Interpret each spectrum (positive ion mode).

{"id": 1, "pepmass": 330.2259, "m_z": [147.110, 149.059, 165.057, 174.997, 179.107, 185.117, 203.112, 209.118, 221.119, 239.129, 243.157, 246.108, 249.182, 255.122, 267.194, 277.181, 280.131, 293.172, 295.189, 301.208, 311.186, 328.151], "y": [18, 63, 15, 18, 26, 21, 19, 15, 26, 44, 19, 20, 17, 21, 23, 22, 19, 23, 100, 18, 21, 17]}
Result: Precursor loses H2O + NH3 to 295.189. Main product ions: 295.189 C17H27O4+, 267.194 C16H27O3+, 179.107 C11H15O2+. Best ion formula, uncertain: C17H32NO5+. RT = 6.1 min

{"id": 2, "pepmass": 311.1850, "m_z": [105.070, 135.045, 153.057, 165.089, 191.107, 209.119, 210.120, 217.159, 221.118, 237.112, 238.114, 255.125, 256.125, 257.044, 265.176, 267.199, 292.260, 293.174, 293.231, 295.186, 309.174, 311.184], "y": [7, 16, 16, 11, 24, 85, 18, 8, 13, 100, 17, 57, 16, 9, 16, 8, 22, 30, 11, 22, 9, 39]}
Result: Precursor loses H2O to 293.174. Main product ions: 255.125 C13H19O5+, 237.112 C13H17O4+, 209.119 C12H17O3+. C17H27O5+; most likely C17H26O5 as [M+H]+. No structure assigned. (p = 0.80). RT = 6.1 min

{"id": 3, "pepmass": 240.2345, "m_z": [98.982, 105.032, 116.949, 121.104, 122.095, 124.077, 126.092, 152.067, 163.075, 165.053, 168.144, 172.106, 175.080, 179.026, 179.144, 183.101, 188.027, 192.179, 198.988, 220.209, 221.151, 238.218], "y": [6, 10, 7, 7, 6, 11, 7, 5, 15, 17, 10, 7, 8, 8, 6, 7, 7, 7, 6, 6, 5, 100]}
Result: Fragments with one fitting formula: 126.092 C7H12NO+. RT = 6.2 min

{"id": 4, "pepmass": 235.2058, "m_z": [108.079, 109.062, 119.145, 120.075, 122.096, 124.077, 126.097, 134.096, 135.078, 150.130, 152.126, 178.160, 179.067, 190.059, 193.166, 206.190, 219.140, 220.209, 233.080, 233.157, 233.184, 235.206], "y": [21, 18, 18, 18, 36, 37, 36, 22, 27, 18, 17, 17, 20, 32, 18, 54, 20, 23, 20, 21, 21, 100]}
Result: Not annotated. RT = 6.3 min

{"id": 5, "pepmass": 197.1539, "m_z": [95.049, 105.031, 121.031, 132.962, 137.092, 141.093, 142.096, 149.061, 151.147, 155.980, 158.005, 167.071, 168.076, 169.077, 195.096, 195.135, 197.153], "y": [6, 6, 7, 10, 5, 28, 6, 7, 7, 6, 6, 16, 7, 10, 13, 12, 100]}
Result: Best ion formula, uncertain: C12H21O2+. A better scan would help confirm this. RT = 6.4 min

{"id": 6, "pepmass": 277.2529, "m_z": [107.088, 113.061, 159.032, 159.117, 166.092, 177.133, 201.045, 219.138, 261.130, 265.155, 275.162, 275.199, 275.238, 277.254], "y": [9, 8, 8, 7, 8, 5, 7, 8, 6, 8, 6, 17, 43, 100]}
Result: Ion formula C19H33O+; adduct and structure open. A better scan would help confirm this. RT = 6.4 min

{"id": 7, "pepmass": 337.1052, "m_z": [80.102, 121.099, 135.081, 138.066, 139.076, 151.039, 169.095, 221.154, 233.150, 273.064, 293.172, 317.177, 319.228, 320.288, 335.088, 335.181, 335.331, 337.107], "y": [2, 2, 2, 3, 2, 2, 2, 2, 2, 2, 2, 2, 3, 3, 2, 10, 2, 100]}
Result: Best ion formula, uncertain: C18H18NaO5+. Another ion of the same compound would help confirm this. RT = 6.8 min

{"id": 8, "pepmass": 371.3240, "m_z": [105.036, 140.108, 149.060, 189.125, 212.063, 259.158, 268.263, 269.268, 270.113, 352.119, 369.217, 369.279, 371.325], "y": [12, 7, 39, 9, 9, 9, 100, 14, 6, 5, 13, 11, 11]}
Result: Fragments with one fitting formula: 140.108 C8H14NO+. Tentative formulas, best first: C21H43N2O3+ (47% of fragment height). RT = 6.8 min

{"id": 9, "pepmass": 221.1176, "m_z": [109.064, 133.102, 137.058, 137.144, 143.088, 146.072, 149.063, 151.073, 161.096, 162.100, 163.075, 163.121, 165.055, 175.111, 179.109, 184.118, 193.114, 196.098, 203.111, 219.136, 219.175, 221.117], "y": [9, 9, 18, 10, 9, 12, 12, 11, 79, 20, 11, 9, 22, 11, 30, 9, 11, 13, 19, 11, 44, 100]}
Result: Precursor loses CH2O2 to 175.111, C4H8 to 165.055, C2H4O2 to 161.096. Fragments: 175.111 C12H15O+, 165.055 C9H9O3+, 163.075 C10H11O2+, 161.096 C11H13O+, 133.102 C10H13+, 109.064 C7H9O+. C13H17O3+; most likely C13H16O3 as [M+H]+. No structure assigned. RT = 7.5 min

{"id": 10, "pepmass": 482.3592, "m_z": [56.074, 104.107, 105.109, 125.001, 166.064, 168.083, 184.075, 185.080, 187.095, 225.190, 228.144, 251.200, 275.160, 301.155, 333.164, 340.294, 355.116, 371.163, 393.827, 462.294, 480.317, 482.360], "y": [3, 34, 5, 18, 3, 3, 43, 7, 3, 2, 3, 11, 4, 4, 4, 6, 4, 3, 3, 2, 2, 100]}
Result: Ion formula C24H53NO6P+; adduct and structure open. A better scan would help confirm this. RT = 7.7 min

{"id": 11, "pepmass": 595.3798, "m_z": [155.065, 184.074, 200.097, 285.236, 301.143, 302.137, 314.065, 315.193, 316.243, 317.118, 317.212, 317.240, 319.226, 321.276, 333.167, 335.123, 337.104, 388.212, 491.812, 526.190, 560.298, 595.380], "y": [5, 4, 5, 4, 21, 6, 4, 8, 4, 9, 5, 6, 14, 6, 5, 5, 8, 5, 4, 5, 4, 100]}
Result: Best ion formula, uncertain: C31H56NaO9+. Another ion of the same compound would help confirm this. RT = 7.9 min

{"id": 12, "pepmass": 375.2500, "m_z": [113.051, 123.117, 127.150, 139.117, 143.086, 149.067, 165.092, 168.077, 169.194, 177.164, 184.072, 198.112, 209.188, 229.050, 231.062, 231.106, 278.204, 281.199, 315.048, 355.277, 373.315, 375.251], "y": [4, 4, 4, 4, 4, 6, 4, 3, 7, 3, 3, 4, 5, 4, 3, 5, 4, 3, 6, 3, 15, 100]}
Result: Fragments with one fitting formula: 169.194 C12H25+, 143.086 C11H11+, 123.117 C9H15+. RT = 8.1 min

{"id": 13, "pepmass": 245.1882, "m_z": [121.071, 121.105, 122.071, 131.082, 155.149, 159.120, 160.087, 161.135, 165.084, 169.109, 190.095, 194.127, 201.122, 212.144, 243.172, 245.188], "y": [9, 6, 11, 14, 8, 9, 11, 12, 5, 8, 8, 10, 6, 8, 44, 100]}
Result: Best ion formula, uncertain: C15H26NaO+. Another ion of the same compound would help confirm this. RT = 8.2 min

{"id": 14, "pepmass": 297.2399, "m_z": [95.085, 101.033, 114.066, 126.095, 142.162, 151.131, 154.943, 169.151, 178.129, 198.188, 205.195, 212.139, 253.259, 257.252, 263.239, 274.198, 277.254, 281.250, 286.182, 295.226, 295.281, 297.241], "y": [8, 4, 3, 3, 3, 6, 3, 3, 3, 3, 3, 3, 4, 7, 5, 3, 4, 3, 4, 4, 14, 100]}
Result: Not annotated. RT = 8.3 min

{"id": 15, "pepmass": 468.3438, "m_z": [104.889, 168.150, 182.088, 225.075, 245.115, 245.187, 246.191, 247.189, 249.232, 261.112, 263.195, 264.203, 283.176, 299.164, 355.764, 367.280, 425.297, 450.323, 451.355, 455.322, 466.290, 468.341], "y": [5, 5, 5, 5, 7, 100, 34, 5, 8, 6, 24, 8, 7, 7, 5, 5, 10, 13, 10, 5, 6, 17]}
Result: Best ion formula, uncertain: C30H46NO3+. A better scan would help confirm this. Much of the strong signal is not assigned to this ion. RT = 8.4 min

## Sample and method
Organism or sample type: Tunicata
Mass spectrometer: Bruker Maxis qTOF
Preparation in this study: Tunicate extracts analysed on a Bruker Maxis qTOF mass spectrometer.
Sample: method: Bruker Maxis qTOF; material: tunicate extract; setting: South Africa marine collection
Title: South African Tunicate Collection
